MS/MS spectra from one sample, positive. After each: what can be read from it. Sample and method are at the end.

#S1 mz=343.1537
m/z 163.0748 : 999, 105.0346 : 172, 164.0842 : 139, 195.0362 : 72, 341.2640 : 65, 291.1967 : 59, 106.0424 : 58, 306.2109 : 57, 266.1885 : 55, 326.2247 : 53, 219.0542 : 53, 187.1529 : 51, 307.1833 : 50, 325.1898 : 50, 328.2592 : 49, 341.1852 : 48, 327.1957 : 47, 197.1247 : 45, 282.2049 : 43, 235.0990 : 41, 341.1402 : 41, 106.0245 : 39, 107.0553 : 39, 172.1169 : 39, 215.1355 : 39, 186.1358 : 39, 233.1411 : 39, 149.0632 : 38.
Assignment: Tentatively Di(propylene glycol) dibenzoate, CC(COCC(C)OC(=O)c1ccccc1)OC(=O)c1ccccc1 (C20H22O5, [M+H]+). Confidence 0.54. RT 208 s.
Possible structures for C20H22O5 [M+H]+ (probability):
  0.54 Di(propylene glycol) dibenzoate, CC(COCC(C)OC(=O)c1ccccc1)OC(=O)c1ccccc1
  0.04 2-(2-benzoyloxypropoxy)propyl benzoate, CC(COC(=O)c1ccccc1)OCC(C)OC(=O)c1ccccc1
  0.42 not listed
Peak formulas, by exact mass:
  105.0346 = C7H5O+
  163.0748 = C10H11O2+
  235.0990 = C13H15O4+

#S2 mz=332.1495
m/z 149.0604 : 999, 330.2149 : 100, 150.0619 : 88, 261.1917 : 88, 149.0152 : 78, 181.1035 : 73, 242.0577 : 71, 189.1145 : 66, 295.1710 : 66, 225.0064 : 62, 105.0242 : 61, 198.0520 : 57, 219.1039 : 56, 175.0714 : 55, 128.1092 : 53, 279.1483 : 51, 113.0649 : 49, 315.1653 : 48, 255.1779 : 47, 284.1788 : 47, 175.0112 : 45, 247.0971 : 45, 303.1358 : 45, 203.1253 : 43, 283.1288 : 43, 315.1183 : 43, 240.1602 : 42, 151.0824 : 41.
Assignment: Ion formula C18H22NO5+; adduct and structure open. A better scan would help confirm this. Confidence 0.91. RT 208 s.
Peak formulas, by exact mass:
  149.0604 = C9H9O2+
  247.0971 = C14H15O4+ (C4H7NO lost)

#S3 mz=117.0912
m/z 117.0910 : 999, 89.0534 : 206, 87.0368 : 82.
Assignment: Ion formula C6H13O2+; adduct and structure open. A better scan would help confirm this. RT 209 s.

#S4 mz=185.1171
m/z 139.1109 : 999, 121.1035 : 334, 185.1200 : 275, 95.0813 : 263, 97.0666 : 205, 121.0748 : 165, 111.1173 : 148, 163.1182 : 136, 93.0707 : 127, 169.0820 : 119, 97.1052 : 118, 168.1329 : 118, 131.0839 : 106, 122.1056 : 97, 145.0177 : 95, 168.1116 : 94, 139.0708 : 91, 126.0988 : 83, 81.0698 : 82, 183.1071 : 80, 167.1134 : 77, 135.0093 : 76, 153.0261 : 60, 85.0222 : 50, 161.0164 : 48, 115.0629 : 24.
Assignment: Ion C10H17O3+, likely [M+H]+ of C10H16O3; structure open. Confidence 0.76. RT 212 s.
Peak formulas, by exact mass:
  81.0698 = C6H9+
  93.0707 = C7H9+ (C3H8O3 lost)
  97.0666 = C6H9O+ (C4H8O2 lost)
  111.1173 = C8H15+ (C2H2O3 lost)
  131.0839 = C10H11+ (3 H2O lost)
  139.1109 = C9H15O+ (CH2O2 lost)

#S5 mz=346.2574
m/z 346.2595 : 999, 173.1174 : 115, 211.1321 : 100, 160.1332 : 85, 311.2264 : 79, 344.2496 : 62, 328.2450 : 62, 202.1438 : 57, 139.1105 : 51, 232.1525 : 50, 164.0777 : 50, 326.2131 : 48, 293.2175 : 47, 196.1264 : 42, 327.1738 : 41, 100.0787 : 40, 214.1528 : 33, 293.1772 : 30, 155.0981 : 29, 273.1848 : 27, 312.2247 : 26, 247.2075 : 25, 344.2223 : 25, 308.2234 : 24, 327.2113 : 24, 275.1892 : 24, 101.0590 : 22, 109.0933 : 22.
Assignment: Best ion formula, uncertain: C18H36NO5+. A better scan would help confirm this. RT 213 s.

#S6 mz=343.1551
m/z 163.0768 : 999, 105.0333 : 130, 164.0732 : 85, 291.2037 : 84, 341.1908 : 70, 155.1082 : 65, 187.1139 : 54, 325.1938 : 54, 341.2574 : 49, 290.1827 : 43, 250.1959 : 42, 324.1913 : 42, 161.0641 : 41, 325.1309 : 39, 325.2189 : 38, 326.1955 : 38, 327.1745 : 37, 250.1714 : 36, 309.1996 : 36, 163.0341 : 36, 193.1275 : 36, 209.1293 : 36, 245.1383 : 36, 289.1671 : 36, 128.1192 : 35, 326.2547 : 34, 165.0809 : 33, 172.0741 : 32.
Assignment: [M+H]+ of C20H22O5; probably Di(propylene glycol) dibenzoate, CC(COCC(C)OC(=O)c1ccccc1)OC(=O)c1ccccc1 or a near isomer. Confidence 0.74. RT 213 s.
Possible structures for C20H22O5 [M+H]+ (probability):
  0.49 Di(propylene glycol) dibenzoate, CC(COCC(C)OC(=O)c1ccccc1)OC(=O)c1ccccc1
  0.03 2-(2-benzoyloxypropoxy)propyl benzoate, CC(COC(=O)c1ccccc1)OCC(C)OC(=O)c1ccccc1
  0.48 not listed
Peak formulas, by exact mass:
  105.0333 = C7H5O+
  155.1082 = C9H15O2+
  163.0768 = C10H11O2+
  187.1139 = C13H15O+

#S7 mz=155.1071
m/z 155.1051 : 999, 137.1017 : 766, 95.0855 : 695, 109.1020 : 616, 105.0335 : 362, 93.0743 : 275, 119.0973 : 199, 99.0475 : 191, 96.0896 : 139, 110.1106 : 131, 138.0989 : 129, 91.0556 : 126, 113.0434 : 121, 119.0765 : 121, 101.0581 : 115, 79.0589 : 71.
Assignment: Ion C9H15O2+, likely [M+H]+ of C9H14O2; structure open. RT 214 s.

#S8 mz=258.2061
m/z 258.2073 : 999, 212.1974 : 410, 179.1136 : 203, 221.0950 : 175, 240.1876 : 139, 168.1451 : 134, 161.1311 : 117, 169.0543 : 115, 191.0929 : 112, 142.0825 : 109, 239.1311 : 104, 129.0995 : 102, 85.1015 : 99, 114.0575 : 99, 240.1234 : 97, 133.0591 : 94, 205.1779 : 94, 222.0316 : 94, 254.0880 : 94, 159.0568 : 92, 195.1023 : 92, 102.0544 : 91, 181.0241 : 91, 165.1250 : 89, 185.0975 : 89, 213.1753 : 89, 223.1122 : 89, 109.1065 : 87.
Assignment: Ion formula C14H28NO3+; adduct and structure open. A better scan would help confirm this. RT 216 s.

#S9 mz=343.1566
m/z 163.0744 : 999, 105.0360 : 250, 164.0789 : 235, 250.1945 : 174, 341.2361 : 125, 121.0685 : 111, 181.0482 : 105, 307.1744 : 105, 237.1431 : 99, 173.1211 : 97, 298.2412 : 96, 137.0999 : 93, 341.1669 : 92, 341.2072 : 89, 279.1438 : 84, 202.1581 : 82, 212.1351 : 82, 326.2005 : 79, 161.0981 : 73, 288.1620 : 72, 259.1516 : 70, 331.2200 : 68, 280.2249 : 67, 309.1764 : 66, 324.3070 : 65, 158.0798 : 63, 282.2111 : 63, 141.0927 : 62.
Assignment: [M+H]+ of C20H22O5, probably Di(propylene glycol) dibenzoate, CC(COCC(C)OC(=O)c1ccccc1)OC(=O)c1ccccc1. A better scan would help confirm this. Confidence 0.77. RT 216 s.
Possible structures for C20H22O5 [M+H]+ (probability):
  0.77 Di(propylene glycol) dibenzoate, CC(COCC(C)OC(=O)c1ccccc1)OC(=O)c1ccccc1
  0.04 2-(2-benzoyloxypropoxy)propyl benzoate, CC(COC(=O)c1ccccc1)OCC(C)OC(=O)c1ccccc1
  0.19 not listed
Peak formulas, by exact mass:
  141.0927 = C8H13O2+
  163.0744 = C10H11O2+ from *CC(C)OC(=O)c1ccccc1
  181.0482 = C9H9O4+

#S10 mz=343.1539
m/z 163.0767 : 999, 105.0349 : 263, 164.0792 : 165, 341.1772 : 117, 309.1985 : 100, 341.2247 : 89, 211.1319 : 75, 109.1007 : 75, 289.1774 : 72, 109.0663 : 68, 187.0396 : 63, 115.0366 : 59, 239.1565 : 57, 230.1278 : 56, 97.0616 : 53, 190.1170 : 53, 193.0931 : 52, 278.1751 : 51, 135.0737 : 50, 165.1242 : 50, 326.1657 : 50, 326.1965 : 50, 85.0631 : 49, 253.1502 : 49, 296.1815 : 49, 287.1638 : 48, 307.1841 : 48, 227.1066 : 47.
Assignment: Tentatively Di(propylene glycol) dibenzoate, CC(COCC(C)OC(=O)c1ccccc1)OC(=O)c1ccccc1 (C20H22O5, [M+H]+). Confidence 0.54. RT 217 s.
Possible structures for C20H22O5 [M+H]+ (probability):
  0.54 Di(propylene glycol) dibenzoate, CC(COCC(C)OC(=O)c1ccccc1)OC(=O)c1ccccc1
  0.10 2-(2-benzoyloxypropoxy)propyl benzoate, CC(COC(=O)c1ccccc1)OCC(C)OC(=O)c1ccccc1
  0.08 3-(3-benzoyloxypropoxy)propyl benzoate, O=C(OCCCOCCCOC(=O)c1ccccc1)c1ccccc1
  0.28 not listed
Peak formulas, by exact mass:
  85.0631 = C5H9O+
  105.0349 = C7H5O+
  109.0663 = C7H9O+
  109.1007 = C8H13+
  163.0767 = C10H11O2+
  187.0396 = C11H7O3+
  211.1319 = C12H19O3+
  227.1066 = C15H15O2+
  287.1638 = C18H23O3+ (C2O2 lost)

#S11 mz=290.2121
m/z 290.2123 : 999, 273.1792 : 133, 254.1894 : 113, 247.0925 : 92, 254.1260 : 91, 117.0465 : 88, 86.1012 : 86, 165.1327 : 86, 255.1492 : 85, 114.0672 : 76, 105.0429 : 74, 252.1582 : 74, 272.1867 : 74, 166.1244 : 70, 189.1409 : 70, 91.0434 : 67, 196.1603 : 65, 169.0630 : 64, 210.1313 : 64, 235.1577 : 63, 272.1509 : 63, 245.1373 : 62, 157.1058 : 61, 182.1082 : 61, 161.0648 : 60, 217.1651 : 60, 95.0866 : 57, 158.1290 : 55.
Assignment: Best ion formula, uncertain: C18H28NO2+. RT 218 s.

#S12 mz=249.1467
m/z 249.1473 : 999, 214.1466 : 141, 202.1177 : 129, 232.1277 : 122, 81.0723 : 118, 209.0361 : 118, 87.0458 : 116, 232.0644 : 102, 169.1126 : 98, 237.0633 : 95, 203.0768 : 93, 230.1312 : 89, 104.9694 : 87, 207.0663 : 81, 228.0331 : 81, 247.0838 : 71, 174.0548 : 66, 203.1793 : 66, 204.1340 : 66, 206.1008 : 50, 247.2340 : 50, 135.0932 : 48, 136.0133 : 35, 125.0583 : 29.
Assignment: Best ion formula, uncertain: C15H21O3+. A better scan would help confirm this. RT 219 s.

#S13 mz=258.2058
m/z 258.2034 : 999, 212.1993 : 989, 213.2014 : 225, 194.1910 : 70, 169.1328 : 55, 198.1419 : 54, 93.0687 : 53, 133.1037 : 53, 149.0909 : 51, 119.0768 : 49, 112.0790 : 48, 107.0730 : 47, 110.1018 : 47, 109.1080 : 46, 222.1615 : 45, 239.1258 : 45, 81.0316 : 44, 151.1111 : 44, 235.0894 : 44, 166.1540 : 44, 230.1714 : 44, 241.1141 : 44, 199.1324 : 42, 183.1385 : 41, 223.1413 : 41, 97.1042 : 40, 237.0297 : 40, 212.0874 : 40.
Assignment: Ion C14H28NO3+, likely [M+H]+ of C14H27NO3; structure open. Confidence 0.78. RT 220 s.
Peak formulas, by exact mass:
  93.0687 = C7H9+
  183.1385 = C11H19O2+ (C3H9NO lost)
  194.1910 = C13H24N+ (CH2O2 + H2O lost)
  199.1324 = C11H19O3+ (C3H9N lost)
  212.1993 = C13H26NO+ (CH2O2 lost)

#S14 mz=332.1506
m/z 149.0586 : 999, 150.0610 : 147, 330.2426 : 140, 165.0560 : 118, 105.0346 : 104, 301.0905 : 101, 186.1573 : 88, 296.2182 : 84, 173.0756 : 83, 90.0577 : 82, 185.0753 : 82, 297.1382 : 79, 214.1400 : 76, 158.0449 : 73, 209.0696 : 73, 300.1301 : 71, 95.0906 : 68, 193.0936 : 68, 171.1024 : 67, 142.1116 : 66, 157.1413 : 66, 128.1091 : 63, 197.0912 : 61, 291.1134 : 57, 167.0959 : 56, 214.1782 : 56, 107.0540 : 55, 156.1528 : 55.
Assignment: Ion formula C18H22NO5+; adduct and structure open. A better scan would help confirm this. Confidence 0.96. RT 221 s.
Possible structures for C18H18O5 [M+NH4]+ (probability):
  0.30 Diethylene glycol dibenzoate, O=C(OCCOCCOC(=O)c1ccccc1)c1ccccc1
  0.70 not listed
Peak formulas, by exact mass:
  105.0346 = C7H5O+
  149.0586 = C9H9O2+
  158.0449 = C6H8NO4+
  165.0560 = C9H9O3+
  171.1024 = C9H15O3+

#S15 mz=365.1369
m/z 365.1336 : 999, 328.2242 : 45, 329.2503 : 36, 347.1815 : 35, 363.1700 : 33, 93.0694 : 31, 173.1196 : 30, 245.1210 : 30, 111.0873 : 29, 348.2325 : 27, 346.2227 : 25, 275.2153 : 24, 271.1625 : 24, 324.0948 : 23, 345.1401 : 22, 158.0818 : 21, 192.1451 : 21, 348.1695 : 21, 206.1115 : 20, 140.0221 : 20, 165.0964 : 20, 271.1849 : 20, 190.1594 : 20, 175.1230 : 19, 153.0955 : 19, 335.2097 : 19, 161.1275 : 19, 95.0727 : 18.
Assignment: Ion formula C20H22NaO5+; adduct and structure open. Another ion of the same compound would help confirm this. RT 221 s.

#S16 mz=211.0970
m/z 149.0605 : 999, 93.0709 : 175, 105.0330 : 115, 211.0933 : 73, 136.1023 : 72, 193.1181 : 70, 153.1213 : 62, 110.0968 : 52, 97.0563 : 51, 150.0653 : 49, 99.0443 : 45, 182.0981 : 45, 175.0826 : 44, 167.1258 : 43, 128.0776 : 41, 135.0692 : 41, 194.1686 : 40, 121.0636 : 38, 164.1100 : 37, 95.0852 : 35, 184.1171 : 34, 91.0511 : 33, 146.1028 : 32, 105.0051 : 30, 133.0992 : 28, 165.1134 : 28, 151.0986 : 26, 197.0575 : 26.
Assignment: Best ion formula, uncertain: C11H15O4+. Confidence 0.54. RT 222 s.
Peak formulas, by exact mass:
  93.0709 = C7H9+
  99.0443 = C5H7O2+
  105.0330 = C7H5O+
  149.0605 = C9H9O2+ (C2H6O2 lost)

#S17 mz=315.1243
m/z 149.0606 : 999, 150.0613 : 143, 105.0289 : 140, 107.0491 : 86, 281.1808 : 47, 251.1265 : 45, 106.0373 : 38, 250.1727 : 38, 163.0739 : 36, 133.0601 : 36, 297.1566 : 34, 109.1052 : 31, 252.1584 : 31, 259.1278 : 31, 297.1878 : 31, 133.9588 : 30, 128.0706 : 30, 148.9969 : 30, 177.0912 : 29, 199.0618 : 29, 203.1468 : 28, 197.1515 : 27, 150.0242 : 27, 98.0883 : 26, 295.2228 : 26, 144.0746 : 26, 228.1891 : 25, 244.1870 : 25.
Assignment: [M+H]+ of C18H18O5; probably Diethylene glycol dibenzoate, O=C(OCCOCCOC(=O)c1ccccc1)c1ccccc1 or a near isomer. Confidence 0.82. RT 223 s.
Possible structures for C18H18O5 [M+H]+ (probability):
  0.40 Diethylene glycol dibenzoate, O=C(OCCOCCOC(=O)c1ccccc1)c1ccccc1
  0.60 not listed
Peak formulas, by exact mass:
  107.0491 = C7H7O+
  149.0606 = C9H9O2+

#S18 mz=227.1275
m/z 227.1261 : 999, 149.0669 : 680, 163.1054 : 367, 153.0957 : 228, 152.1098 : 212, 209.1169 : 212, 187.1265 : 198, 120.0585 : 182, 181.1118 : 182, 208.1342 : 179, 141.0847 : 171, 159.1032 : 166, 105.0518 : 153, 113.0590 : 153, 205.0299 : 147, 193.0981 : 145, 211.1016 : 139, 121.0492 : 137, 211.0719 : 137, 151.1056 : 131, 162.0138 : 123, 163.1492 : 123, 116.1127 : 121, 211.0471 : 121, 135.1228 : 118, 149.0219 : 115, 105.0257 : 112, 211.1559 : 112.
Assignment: Best ion formula, uncertain: C12H19O4+. A better scan would help confirm this. Much of the strong signal is not assigned to this ion. RT 225 s.

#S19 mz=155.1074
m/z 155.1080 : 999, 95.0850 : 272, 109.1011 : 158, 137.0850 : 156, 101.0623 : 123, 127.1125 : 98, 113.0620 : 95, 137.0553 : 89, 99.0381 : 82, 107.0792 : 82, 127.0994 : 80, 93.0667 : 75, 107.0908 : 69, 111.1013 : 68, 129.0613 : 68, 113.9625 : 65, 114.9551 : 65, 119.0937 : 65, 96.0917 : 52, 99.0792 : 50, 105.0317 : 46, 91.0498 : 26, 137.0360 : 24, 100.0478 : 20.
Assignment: Best ion formula, uncertain: C9H15O2+. RT 225 s.

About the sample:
Organism or sample type: Homo sapiens
Acquired on: maXis
Study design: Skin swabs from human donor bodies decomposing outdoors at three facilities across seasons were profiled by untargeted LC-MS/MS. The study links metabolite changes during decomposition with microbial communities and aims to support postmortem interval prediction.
Clinical group: deceased
Treatment: decomposition of donor body outdoors
Method: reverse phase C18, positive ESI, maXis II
Extract: 80% methanol
Material: skin swab
Study: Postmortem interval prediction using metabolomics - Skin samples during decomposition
